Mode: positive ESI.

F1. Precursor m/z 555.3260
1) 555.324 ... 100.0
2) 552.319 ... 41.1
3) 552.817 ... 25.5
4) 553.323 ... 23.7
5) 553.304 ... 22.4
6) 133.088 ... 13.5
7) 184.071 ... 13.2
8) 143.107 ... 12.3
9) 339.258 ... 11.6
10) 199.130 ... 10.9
Small ions: 143.107 C8H15O2+. It comes off at 261 s.

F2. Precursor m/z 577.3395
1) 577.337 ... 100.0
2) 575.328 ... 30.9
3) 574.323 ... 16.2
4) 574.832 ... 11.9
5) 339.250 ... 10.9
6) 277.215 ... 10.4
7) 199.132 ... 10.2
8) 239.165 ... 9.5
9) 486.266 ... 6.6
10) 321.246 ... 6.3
Tentative composition C32H49O9+. A better scan would help confirm this. It comes off at 263 s.

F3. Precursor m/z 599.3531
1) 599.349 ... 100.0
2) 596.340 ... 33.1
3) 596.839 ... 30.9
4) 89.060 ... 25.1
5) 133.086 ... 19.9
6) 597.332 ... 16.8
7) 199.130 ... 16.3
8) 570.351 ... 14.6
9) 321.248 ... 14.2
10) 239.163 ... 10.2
Small ions: 133.086 C6H13O3+, 89.060 C4H9O2+. It comes off at 264 s.

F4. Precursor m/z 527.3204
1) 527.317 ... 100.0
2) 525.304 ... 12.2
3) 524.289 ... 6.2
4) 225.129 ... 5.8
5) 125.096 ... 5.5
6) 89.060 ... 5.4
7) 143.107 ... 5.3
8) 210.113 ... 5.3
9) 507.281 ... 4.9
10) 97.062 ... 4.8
Small ions: 143.107 C8H15O2+, 125.096 C8H13O+. It comes off at 267 s.

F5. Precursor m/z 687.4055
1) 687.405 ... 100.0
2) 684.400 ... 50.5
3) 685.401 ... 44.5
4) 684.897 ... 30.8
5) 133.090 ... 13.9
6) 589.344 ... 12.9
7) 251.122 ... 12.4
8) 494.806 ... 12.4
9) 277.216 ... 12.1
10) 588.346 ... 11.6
No confident match or formula. It comes off at 267 s.

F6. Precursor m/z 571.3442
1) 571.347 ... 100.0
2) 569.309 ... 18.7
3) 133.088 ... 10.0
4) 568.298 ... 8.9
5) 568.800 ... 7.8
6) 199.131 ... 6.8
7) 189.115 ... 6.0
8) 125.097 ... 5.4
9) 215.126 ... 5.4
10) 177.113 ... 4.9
Not annotated. It comes off at 268 s.

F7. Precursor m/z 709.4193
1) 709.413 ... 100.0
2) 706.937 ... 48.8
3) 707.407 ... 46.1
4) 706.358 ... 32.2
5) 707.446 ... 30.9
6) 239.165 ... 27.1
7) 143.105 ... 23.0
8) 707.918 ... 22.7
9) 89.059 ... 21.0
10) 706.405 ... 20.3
Small ions: 89.059 C4H9O2+. It comes off at 268 s.

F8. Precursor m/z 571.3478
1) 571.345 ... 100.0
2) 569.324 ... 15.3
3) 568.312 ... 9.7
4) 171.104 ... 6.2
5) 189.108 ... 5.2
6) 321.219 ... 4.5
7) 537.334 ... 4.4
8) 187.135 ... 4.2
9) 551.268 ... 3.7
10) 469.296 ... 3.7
No confident match or formula. It comes off at 269 s.

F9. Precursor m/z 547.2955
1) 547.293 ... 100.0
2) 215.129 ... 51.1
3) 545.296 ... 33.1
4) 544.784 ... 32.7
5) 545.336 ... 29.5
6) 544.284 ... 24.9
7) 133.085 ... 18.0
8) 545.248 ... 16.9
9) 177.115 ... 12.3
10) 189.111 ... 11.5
Unknown. It comes off at 272 s.

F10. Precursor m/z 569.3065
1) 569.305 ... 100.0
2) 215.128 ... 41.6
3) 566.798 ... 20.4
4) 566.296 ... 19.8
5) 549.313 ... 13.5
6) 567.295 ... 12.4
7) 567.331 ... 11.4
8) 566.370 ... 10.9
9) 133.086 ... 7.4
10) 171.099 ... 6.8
Small ions: 133.086 C6H13O3+. It comes off at 273 s.

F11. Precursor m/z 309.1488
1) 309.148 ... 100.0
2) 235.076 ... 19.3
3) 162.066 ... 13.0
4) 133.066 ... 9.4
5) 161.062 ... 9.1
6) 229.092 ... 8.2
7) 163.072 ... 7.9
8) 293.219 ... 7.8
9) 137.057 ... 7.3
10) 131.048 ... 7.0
Tentative composition C20H21O3+. A better scan would help confirm this. It comes off at 276 s.

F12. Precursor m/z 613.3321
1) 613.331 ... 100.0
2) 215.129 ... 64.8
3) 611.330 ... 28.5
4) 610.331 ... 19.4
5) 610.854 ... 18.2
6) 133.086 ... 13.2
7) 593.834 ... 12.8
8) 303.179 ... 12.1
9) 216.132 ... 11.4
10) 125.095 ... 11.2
Small ions: 133.086 C6H13O3+. It comes off at 276 s.

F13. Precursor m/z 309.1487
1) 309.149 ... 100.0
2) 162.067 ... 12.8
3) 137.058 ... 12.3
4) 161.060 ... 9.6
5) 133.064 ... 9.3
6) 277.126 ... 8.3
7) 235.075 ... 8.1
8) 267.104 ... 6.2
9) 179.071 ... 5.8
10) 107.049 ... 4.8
Likely formula C20H20O3 ([M+H]+, ion C20H21O3+). It comes off at 277 s.

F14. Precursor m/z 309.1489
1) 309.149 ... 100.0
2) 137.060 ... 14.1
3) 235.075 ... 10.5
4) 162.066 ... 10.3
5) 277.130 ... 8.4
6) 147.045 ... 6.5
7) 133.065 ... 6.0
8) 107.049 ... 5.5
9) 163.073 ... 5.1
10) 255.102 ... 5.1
Main product ions: 235.075 C16H11O2+, 137.060 C8H9O2+. Tentative composition C20H21O3+. It comes off at 277 s.

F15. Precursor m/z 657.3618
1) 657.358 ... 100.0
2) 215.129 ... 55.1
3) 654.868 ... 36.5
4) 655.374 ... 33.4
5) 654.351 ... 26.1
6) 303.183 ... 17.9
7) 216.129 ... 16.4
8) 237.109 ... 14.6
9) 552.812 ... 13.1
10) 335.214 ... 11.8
Tentative composition C35H54NaO10+. A better scan would help confirm this. It comes off at 278 s.

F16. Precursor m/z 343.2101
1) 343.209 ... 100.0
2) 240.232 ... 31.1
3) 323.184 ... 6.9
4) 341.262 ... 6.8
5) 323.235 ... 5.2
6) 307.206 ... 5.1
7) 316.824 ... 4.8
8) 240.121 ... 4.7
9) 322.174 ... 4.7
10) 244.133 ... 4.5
Tentative composition C16H32NaO6+. Another ion of the same compound would help confirm this. It comes off at 280 s.

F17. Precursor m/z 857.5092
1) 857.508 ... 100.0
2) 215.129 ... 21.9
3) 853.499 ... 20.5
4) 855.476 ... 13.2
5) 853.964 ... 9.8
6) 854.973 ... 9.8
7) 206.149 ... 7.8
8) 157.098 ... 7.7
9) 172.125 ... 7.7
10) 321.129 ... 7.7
Unknown. It comes off at 282 s.

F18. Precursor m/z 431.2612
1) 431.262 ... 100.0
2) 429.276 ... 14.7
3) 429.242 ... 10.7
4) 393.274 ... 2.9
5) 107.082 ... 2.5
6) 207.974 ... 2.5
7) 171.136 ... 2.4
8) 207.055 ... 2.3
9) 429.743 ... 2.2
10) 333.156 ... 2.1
Ion formula C20H40NaO8+; adduct and structure open. Another ion of the same compound would help confirm this. It comes off at 284 s.

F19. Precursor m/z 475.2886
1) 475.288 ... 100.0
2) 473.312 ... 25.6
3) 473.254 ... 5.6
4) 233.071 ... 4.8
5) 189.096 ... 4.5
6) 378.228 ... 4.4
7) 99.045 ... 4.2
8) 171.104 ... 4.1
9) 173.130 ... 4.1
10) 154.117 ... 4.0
Tentative composition C22H44NaO9+. Another ion of the same compound would help confirm this. It comes off at 286 s.

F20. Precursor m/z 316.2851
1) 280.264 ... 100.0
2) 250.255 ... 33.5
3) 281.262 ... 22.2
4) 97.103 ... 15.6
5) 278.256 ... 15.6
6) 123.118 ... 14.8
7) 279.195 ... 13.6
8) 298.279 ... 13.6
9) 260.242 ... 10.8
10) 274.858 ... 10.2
Precursor loses 2 H2O to 280.264. Ion formula C18H38NO3+; adduct and structure open. It comes off at 287 s.

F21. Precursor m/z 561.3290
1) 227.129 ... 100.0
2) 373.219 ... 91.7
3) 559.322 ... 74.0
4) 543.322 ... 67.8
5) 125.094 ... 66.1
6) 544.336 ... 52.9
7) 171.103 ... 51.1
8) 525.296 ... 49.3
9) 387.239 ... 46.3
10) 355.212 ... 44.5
Unassigned. It comes off at 287 s.

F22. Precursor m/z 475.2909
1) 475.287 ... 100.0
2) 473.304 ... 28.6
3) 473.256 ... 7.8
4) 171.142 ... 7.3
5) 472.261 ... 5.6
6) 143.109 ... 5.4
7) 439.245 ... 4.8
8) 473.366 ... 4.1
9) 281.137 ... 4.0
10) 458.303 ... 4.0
Unassigned. It comes off at 287 s.

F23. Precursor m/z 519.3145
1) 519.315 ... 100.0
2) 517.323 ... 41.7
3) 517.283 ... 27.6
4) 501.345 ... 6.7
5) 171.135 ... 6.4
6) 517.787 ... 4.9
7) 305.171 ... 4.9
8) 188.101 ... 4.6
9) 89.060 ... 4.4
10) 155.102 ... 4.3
Tentative composition C24H48NaO10+. Another ion of the same compound would help confirm this. It comes off at 287 s.

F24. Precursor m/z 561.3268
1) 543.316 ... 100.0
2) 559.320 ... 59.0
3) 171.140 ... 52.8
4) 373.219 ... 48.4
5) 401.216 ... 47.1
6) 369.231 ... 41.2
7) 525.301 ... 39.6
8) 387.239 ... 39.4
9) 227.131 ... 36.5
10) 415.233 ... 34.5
Precursor loses H2O to 543.316. Ion formula C28H49O11+; adduct and structure open. A better scan would help confirm this. It comes off at 288 s.

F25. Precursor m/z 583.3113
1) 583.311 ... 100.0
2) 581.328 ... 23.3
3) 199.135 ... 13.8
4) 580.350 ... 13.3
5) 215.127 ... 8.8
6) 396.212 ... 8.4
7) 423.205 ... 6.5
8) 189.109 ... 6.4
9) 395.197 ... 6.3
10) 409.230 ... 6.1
Tentative composition C28H48NaO11+. Another ion of the same compound would help confirm this. It comes off at 288 s.

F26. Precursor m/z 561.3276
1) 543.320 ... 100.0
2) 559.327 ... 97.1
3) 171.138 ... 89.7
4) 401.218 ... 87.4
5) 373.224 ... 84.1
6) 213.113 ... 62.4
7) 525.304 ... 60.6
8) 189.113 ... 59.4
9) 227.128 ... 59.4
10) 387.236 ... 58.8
Precursor loses 2 H2O to 525.304. Small ions: 171.138 C10H19O2+. It comes off at 289 s.

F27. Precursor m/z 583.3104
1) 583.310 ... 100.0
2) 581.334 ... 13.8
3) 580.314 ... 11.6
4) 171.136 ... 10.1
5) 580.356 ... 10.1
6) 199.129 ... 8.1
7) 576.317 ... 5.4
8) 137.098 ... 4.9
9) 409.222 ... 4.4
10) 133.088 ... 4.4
Tentative composition C28H48NaO11+. Another ion of the same compound would help confirm this. It comes off at 289 s.

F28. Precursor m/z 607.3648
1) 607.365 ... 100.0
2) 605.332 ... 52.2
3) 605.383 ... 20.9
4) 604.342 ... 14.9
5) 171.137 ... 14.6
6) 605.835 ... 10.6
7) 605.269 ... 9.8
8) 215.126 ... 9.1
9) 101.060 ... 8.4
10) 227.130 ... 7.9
Tentative composition C28H56NaO12+. Another ion of the same compound would help confirm this. It comes off at 290 s.

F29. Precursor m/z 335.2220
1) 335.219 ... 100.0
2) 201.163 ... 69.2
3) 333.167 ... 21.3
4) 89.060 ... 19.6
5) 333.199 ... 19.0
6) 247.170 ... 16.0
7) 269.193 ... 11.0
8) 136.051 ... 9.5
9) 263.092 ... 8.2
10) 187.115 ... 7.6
Likely formula C20H30O4 ([M+H]+, ion C20H31O4+). It comes off at 291 s.

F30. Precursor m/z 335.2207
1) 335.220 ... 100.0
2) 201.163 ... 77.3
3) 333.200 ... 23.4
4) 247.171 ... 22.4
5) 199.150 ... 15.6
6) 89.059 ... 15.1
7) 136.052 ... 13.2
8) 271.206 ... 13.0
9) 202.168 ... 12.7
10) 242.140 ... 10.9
Tentative composition C20H31O4+. It comes off at 291 s.
